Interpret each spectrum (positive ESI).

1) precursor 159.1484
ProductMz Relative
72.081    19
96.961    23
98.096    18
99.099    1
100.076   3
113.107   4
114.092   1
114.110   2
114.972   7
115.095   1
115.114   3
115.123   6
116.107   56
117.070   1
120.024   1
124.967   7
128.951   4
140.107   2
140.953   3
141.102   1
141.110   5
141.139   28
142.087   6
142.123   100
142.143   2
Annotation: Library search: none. No formula scored well. By mass alone: 141.139 C8H17N2+, 115.123 C6H15N2+, 98.096 C6H12N+, 72.081 C4H10N+. It comes off at 967 s.

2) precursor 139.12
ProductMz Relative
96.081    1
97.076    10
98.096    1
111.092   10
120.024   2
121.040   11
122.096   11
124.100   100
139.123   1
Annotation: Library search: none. No formula scored well. It comes off at 1011 s.

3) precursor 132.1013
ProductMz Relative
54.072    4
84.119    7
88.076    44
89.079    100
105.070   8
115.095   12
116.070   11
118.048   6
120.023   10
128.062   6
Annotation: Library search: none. No formula scored well. By mass alone: 116.070 C5H10NO2+, 88.076 C4H10NO+. It comes off at 964 s.

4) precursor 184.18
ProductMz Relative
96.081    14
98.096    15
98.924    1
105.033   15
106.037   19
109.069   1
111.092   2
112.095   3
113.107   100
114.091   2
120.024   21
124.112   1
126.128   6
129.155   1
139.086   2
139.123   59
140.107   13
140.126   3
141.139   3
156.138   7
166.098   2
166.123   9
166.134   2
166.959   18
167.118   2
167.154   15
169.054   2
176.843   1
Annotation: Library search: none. No formula scored well. By mass alone: 167.154 C10H19N2+, 139.123 C8H15N2+, 126.128 C8H16N+, 113.107 C6H13N2+, 98.096 C6H12N+, 96.081 C6H10N+. It comes off at 1003 s.

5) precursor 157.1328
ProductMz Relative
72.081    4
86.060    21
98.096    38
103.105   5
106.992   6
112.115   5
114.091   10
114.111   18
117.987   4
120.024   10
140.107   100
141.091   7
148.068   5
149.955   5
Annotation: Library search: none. No formula scored well. By mass alone: 98.096 C6H12N+, 86.060 C4H8NO+. It comes off at 979 s.

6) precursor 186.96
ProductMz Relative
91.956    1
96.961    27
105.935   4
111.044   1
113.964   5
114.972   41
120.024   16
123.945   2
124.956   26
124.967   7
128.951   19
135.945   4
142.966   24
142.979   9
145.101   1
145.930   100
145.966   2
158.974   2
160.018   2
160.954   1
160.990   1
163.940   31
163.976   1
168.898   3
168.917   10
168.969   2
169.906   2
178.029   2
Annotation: Reads as inorganic or metal-containing ion. It comes off at 887 s.

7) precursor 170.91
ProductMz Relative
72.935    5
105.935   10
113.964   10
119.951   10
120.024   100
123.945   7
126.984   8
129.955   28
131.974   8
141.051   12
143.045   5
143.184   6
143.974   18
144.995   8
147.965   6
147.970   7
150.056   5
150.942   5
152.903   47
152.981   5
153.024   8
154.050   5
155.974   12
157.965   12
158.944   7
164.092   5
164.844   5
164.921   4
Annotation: Reads as inorganic or metal-containing ion. It comes off at 891 s.

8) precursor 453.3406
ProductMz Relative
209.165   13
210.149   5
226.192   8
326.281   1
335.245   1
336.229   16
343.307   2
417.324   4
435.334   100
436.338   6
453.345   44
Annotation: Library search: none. No formula scored well. It comes off at 960 s.

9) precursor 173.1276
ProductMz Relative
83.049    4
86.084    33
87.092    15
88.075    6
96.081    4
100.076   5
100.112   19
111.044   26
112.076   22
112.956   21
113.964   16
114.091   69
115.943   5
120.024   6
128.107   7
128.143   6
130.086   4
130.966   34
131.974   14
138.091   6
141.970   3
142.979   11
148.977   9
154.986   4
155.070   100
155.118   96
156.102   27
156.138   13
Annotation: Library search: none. No formula scored well. By mass alone: 100.112 C6H14N+, 88.075 C4H10NO+, 87.092 C4H11N2+. It comes off at 967 s.

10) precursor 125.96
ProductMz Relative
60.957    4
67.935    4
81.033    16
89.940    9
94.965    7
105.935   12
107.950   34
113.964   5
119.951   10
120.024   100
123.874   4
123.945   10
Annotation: Reads as inorganic or metal-containing ion. It comes off at 920 s.

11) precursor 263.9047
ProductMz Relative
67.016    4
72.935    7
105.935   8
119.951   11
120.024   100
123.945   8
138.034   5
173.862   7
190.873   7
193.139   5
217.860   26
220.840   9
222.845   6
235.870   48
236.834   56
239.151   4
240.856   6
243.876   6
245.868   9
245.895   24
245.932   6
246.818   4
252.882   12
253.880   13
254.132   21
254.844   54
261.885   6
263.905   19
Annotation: Reads as inorganic or metal-containing ion. It comes off at 889 s.

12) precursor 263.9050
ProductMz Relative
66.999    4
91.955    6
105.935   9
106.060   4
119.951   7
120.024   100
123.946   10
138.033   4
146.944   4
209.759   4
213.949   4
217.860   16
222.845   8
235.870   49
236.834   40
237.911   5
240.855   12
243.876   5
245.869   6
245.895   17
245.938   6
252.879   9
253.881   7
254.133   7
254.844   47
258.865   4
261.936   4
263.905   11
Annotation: Reads as inorganic or metal-containing ion. It comes off at 919 s.

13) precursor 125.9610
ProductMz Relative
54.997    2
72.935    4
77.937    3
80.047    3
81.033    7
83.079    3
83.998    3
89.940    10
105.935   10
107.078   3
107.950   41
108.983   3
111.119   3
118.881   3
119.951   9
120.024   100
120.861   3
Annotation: Reads as inorganic or metal-containing ion. It comes off at 886 s.

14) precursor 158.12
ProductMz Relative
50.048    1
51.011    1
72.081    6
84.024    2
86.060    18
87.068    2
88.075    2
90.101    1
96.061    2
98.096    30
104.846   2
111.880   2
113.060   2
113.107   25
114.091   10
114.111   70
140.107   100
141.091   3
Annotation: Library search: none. No formula scored well. It comes off at 981 s.

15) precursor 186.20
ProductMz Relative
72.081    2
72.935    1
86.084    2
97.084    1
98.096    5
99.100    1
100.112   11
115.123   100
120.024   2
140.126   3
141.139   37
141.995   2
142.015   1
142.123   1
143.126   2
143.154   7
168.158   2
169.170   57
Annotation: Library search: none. No formula scored well. It comes off at 952 s.

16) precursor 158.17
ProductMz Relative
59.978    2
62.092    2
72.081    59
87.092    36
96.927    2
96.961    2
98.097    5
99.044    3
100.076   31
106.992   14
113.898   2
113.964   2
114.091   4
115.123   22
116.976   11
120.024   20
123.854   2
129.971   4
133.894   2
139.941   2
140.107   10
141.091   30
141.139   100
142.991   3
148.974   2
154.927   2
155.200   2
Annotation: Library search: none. No formula scored well. It comes off at 936 s.

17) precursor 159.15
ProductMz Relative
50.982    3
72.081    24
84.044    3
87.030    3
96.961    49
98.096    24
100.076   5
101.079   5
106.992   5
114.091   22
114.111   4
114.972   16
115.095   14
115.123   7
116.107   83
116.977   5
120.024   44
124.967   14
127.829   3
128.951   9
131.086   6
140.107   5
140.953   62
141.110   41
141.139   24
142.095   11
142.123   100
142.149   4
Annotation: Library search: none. No formula scored well. By mass alone: 141.139 C8H17N2+, 115.123 C6H15N2+, 98.096 C6H12N+, 72.081 C4H10N+. It comes off at 999 s.

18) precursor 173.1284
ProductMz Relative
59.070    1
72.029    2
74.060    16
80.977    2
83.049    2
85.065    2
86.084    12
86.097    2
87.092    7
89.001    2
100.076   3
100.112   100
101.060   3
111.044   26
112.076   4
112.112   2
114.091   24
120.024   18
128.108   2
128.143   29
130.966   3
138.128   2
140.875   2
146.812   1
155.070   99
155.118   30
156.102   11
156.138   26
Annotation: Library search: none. No formula scored well. By mass alone: 100.112 C6H14N+, 87.092 C4H11N2+, 74.060 C3H8NO+. It comes off at 1001 s.

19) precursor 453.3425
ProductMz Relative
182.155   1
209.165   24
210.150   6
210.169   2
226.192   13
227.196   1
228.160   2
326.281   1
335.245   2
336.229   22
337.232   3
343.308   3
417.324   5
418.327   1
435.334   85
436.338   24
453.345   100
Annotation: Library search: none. No formula scored well. It comes off at 901 s.

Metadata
Source given for the study: environmental samples
Acquired on: LTQ Orbitrap Velos Pro
Study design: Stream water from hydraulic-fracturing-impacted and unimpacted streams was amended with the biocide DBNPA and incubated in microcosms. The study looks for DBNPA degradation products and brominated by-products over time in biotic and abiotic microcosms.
Setting: West Elk stream
Microcosm type: biotic
Health: hydraulic fracturing unimpacted
Time: day 7
Treatment: DBNPA biocide
Material: stream water
Dataset: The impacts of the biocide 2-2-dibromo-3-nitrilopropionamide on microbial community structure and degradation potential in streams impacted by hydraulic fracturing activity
